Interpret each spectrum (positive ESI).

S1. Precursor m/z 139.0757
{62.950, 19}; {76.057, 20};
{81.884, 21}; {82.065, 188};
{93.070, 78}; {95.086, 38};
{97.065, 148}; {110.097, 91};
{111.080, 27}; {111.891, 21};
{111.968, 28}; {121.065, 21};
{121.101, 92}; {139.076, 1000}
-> Ion C8H11O2+, likely [M+H]+ of C8H10O2; structure open. It comes off at 210 s.

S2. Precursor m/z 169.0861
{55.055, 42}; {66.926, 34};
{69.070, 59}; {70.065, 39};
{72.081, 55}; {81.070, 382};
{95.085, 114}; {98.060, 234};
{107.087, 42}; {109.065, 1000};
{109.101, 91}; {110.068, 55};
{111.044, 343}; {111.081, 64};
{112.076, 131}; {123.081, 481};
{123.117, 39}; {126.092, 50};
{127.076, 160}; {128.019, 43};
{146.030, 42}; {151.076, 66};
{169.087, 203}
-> Ion C9H13O3+, likely [M+H]+ of C9H12O3; structure open. It comes off at 211 s.
Structure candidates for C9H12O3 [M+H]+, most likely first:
8% 3,5-dimethyl-5-(2-oxopropyl)furan-2-one, CC(=O)CC1(C)C=C(C)C(=O)O1
8% 3-methyl-2-(3-oxobutyl)-2H-furan-5-one, CC(=O)CCC1OC(=O)C=C1C
4% CC(=O)CC1(C)OC(C)=CC1=O (in silico)
80% other
Assigned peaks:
169.087 C9H13O3+ precursor
151.076 C9H11O2+ (H2O lost)
127.076 C7H11O2+ (C2H2O lost)
123.081 C8H11O+ (CH2O2 lost)
111.081 C7H11O+ (C2H2O2 lost)
111.044 C6H7O2+ (C3H6O lost)
109.065 C7H9O+ (C2H4O2 lost)
95.085 C7H11+ (C2H2O3 lost)
81.070 C6H9+ (C3H4O3 lost)
69.070 C5H9+
55.055 C4H7+

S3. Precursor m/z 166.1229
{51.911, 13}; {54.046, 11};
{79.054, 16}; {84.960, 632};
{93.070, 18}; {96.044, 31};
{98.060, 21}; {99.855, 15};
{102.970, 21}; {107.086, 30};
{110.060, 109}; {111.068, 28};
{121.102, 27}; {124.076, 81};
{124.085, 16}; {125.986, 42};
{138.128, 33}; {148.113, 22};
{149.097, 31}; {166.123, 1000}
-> Tentative composition C10H16NO+. It comes off at 212 s.

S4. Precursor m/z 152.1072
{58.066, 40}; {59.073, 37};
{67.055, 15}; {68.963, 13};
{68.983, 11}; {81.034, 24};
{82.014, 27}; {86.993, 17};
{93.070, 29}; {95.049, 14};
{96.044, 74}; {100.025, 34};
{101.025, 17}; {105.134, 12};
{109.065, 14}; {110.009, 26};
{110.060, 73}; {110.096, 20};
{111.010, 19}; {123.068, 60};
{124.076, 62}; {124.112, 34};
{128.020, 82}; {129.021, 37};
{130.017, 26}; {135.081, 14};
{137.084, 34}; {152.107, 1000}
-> Ion formula C9H14NO+; adduct and structure open. It comes off at 212 s.
Assigned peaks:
152.107 C9H14NO+ precursor
137.084 C8H11NO+•
135.081 C9H11O+ (NH3 lost)
124.112 C8H14N+ (CO lost)
124.076 C7H10NO+ (C2H4 lost)
123.068 C7H9NO+•
110.096 C7H12N+ (C2H2O lost)
110.060 C6H8NO+ (C3H6 lost)
109.065 C7H9O+ (C2H5N lost)
96.044 C5H6NO+ (C4H8 lost)
95.049 C6H7O+ (C3H7N lost)
93.070 C7H9+ (C2H5NO lost)
81.034 C5H5O+ (C4H9N lost)
67.055 C5H7+ (C4H7NO lost)
58.066 C3H8N+ (C6H6O lost)

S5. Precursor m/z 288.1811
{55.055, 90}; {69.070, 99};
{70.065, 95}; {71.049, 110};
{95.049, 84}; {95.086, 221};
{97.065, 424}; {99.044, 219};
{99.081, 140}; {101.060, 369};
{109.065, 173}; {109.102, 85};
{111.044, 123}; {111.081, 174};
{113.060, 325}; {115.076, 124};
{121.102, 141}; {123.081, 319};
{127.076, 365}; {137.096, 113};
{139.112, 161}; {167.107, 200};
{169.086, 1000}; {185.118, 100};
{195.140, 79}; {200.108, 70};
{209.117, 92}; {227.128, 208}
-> Ion C14H26NO5+, likely [M+NH4]+ of C14H22O5; structure open. It comes off at 216 s.
Assigned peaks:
227.128 C12H19O4+ (C2H7NO lost)
209.117 C12H17O3+ (C2H9NO2 lost)
200.108 C13H14NO+ (CH12O4 lost)
185.118 C10H17O3+
169.086 C9H13O3+
167.107 C10H15O2+
139.112 C9H15O+
137.096 C9H13O+
127.076 C7H11O2+
123.081 C8H11O+
121.102 C9H13+
115.076 C6H11O2+
113.060 C6H9O2+
111.081 C7H11O+
111.044 C6H7O2+
109.102 C8H13+
109.065 C7H9O+
101.060 C5H9O2+
99.081 C6H11O+
99.044 C5H7O2+
97.065 C6H9O+
95.086 C7H11+
95.049 C6H7O+
71.049 C4H7O+
69.070 C5H9+
55.055 C4H7+

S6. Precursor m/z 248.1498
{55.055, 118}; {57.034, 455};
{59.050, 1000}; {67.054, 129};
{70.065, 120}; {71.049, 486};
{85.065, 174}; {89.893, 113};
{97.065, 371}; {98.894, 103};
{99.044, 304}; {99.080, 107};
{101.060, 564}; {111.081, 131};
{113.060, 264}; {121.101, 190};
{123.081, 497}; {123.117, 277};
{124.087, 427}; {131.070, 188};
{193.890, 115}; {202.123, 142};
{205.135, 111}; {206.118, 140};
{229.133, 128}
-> Ion C11H22NO5+, likely [M+NH4]+ of C11H18O5; structure open. It comes off at 217 s.
Assigned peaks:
131.070 C6H11O3+
123.117 C9H15+
123.081 C8H11O+
121.101 C9H13+
113.060 C6H9O2+
111.081 C7H11O+
101.060 C5H9O2+
99.080 C6H11O+
99.044 C5H7O2+
97.065 C6H9O+
85.065 C5H9O+
71.049 C4H7O+
67.054 C5H7+
59.050 C3H7O+
57.034 C3H5O+
55.055 C4H7+

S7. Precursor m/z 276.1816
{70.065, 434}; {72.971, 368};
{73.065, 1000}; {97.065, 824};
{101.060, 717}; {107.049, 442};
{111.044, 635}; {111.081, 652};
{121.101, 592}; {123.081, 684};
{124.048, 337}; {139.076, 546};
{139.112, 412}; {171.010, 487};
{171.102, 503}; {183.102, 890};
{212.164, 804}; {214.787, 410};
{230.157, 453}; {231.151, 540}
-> Tentative composition C13H26NO5+. A better scan would help confirm this. It comes off at 218 s.
Assigned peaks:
212.164 C12H22NO2+ (CH2O2 + H2O lost)
183.102 C10H15O3+ (C3H11NO2 lost)
171.102 C9H15O3+
139.112 C9H15O+
139.076 C8H11O2+
123.081 C8H11O+
121.101 C9H13+
111.081 C7H11O+
111.044 C6H7O2+
107.049 C7H7O+
101.060 C5H9O2+
97.065 C6H9O+
73.065 C4H9O+
70.065 C4H8N+

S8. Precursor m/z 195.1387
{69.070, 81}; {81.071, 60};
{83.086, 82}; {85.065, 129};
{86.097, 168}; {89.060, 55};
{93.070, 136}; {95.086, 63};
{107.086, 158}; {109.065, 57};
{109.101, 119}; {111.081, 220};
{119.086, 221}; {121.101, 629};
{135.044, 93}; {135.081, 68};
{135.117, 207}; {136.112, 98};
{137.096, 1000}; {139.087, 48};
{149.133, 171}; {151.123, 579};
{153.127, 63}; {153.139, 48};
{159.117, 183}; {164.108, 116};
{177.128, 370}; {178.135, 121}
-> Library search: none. Formula: undetermined. Losses from the precursor: H2O to 177.128, 2 H2O to 159.117, CH2O2 to 149.133, C2H4O2 to 135.117. Fragments with one fitting formula: 164.108 C10H14NO+, 153.127 C10H17O+, 151.123 C9H15N2+, 149.133 C11H17+, 137.096 C9H13O+, 136.112 C9H14N+, 135.117 C10H15+, 135.081 C9H11O+, 121.101 C9H13+, 119.086 C9H11+, 111.081 C7H11O+, 109.101 C8H13+, 109.065 C7H9O+, 107.086 C8H11+, 95.086 C7H11+, 93.070 C7H9+, 89.060 C4H9O2+, 86.097 C5H12N+, 85.065 C5H9O+, 83.086 C6H11+, 81.071 C6H9+, 69.070 C5H9+. Often a marker: 86.097 (leucine or isoleucine immonium); isomers are possible. It comes off at 218 s.

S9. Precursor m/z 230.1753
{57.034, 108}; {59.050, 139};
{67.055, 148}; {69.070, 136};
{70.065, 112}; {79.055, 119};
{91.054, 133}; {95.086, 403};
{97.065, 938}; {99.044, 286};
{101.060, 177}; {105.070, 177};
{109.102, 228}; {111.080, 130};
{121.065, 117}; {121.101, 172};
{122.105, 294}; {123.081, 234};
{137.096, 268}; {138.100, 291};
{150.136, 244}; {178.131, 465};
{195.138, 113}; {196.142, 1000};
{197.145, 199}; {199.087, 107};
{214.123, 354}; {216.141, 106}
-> Ion C12H24NO3+, likely [M+NH4]+ of C12H20O3; structure open. It comes off at 221 s.
Assigned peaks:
195.138 C12H19O2+ (H2O + NH3 lost)
137.096 C9H13O+ (C3H11NO2 lost)
123.081 C8H11O+
121.101 C9H13+
121.065 C8H9O+
111.080 C7H11O+
109.102 C8H13+
105.070 C8H9+
101.060 C5H9O2+
99.044 C5H7O2+
97.065 C6H9O+
95.086 C7H11+
91.054 C7H7+
79.055 C6H7+
69.070 C5H9+
67.055 C5H7+
59.050 C3H7O+
57.034 C3H5O+

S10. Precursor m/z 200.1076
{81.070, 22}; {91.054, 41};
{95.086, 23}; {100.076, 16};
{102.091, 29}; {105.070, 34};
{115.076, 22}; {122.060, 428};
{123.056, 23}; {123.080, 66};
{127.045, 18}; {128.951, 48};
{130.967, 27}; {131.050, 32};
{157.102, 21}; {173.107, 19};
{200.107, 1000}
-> Tentative composition C13H14NO+. It comes off at 222 s.
Assigned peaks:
200.107 C13H14NO+ precursor
157.102 C12H13+ (HNCO lost)
131.050 C9H7O+ (C4H7N lost)
123.080 C8H11O+ (C5H3N lost)
122.060 C7H8NO+ (C6H6 lost)
105.070 C8H9+ (C5H5NO lost)
95.086 C7H11+
91.054 C7H7+
81.070 C6H9+

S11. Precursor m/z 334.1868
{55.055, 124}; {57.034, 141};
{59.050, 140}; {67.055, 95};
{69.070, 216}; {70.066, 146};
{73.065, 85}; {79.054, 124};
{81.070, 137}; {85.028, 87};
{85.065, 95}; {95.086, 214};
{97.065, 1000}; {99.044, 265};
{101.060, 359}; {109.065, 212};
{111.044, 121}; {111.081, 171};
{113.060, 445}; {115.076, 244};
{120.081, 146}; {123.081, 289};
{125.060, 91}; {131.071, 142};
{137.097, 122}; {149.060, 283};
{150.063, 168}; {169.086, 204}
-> Ion C15H28NO7+, likely [M+NH4]+ of C15H24O7; structure open. It comes off at 223 s.
Assigned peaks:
169.086 C9H13O3+
149.060 C9H9O2+
137.097 C9H13O+
131.071 C6H11O3+
125.060 C7H9O2+
123.081 C8H11O+
115.076 C6H11O2+
113.060 C6H9O2+
111.081 C7H11O+
111.044 C6H7O2+
109.065 C7H9O+
101.060 C5H9O2+
99.044 C5H7O2+
97.065 C6H9O+
95.086 C7H11+
85.065 C5H9O+
85.028 C4H5O2+
81.070 C6H9+
79.054 C6H7+
73.065 C4H9O+
69.070 C5H9+
67.055 C5H7+
59.050 C3H7O+
57.034 C3H5O+
55.055 C4H7+

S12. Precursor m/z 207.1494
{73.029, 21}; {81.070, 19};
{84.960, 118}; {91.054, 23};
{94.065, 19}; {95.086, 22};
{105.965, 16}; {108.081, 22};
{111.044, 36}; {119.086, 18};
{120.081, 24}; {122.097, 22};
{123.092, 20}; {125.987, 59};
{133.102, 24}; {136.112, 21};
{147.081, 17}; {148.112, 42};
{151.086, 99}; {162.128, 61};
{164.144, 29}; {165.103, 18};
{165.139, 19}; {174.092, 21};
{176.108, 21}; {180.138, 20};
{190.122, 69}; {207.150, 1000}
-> Tentative composition C12H19N2O+. It comes off at 223 s.
Structure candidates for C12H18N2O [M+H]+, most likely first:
7% CC12CCC(C3CC(=O)NN=C31)C2(C)C
4% Agrocybenine, CC1=C2NC(C)(C)CC2=NC(C)(C)C1=O
89% other
Assigned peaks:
207.150 C12H19N2O+ precursor
190.122 C12H16NO+ (NH3 lost)
180.138 C11H18NO+ (HCN lost)
176.108 C11H14NO+ (CH5N lost)
165.139 C10H17N2+ (C2H2O lost)
165.103 C9H13N2O+ (C3H6 lost)
164.144 C11H18N+ (HNCO lost)
162.128 C11H16N+ (CH3NO lost)
151.086 C8H11N2O+ (C4H8 lost)
148.112 C10H14N+ (C2H5NO lost)
147.081 C10H11O+ (C2H8N2 lost)
136.112 C9H14N+ (C3H5NO lost)
133.102 C10H13+ (C2H6N2O lost)
123.092 C7H11N2+ (C5H8O lost)
122.097 C8H12N+ (C4H7NO lost)
120.081 C8H10N+ (C4H9NO lost)
119.086 C9H11+ (C3H8N2O lost)
108.081 C7H10N+ (C5H9NO lost)
95.086 C7H11+
94.065 C6H8N+
91.054 C7H7+
81.070 C6H9+

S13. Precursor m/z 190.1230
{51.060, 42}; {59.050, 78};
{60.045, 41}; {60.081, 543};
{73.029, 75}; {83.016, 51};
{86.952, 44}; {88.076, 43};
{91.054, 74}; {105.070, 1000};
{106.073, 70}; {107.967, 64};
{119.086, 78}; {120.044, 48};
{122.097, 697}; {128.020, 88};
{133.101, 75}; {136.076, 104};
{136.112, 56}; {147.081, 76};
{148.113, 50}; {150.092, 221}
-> Ion C12H16NO+, likely [M+H]+ of C12H15NO; structure open. It comes off at 223 s.
Assigned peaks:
150.092 C9H12NO+ (C3H4 lost)
148.113 C10H14N+ (C2H2O lost)
147.081 C10H11O+ (C2H5N lost)
136.112 C9H14N+ (C3H2O lost)
136.076 C8H10NO+ (C4H6 lost)
133.101 C10H13+ (C2H3NO lost)
122.097 C8H12N+ (C4H4O lost)
120.044 C7H6NO+ (C5H10 lost)
119.086 C9H11+ (C3H5NO lost)
105.070 C8H9+ (C4H7NO lost)
91.054 C7H7+ (C5H9NO lost)
88.076 C4H10NO+
60.081 C3H10N+
60.045 C2H6NO+
59.050 C3H7O+

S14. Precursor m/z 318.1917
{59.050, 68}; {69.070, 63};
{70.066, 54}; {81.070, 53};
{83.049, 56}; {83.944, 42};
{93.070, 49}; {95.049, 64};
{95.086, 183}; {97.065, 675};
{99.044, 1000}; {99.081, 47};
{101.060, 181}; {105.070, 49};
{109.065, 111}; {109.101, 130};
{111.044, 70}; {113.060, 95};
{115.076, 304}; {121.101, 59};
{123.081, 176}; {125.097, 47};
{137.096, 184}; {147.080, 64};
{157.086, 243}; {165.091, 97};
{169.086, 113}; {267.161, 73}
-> Ion C15H28NO6+, likely [M+NH4]+ of C15H24O6; structure open. It comes off at 224 s.
Structure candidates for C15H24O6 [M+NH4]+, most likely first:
11% CC=COC1C(C2COC(C)(C)O2)OC2OC(C)(C)OC21
89% other
Assigned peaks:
169.086 C9H13O3+
165.091 C10H13O2+
157.086 C8H13O3+
147.080 C10H11O+
137.096 C9H13O+
125.097 C8H13O+
123.081 C8H11O+
121.101 C9H13+
115.076 C6H11O2+
113.060 C6H9O2+
111.044 C6H7O2+
109.101 C8H13+
109.065 C7H9O+
105.070 C8H9+
101.060 C5H9O2+
99.081 C6H11O+
99.044 C5H7O2+
97.065 C6H9O+
95.086 C7H11+
95.049 C6H7O+
93.070 C7H9+
83.049 C5H7O+
81.070 C6H9+
69.070 C5H9+
59.050 C3H7O+

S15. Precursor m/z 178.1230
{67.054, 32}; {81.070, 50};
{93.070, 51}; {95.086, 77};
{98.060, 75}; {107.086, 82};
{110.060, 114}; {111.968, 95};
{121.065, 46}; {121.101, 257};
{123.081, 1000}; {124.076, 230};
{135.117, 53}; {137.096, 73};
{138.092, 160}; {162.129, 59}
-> Ion C11H16NO+, likely [M+H]+ of C11H15NO; structure open. It comes off at 226 s.
Assigned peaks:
138.092 C8H12NO+ (C3H4 lost)
137.096 C9H13O+ (C2H3N lost)
135.117 C10H15+ (HNCO lost)
124.076 C7H10NO+ (C4H6 lost)
123.081 C8H11O+ (C3H5N lost)
121.101 C9H13+ (C2H3NO lost)
121.065 C8H9O+ (C3H7N lost)
110.060 C6H8NO+ (C5H8 lost)
107.086 C8H11+ (C3H5NO lost)
98.060 C5H8NO+ (C6H8 lost)
95.086 C7H11+ (C4H5NO lost)
93.070 C7H9+ (C4H7NO lost)
81.070 C6H9+ (C5H7NO lost)

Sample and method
Organism or sample type: Homo sapiens
Mass spectrometer: Q Exactive
Method: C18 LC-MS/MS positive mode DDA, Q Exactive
Treatment: hydrogen peroxide bleaching
Material: tooth crown (enamel and dentin)
Dataset: phase 3 300 human teeth samples
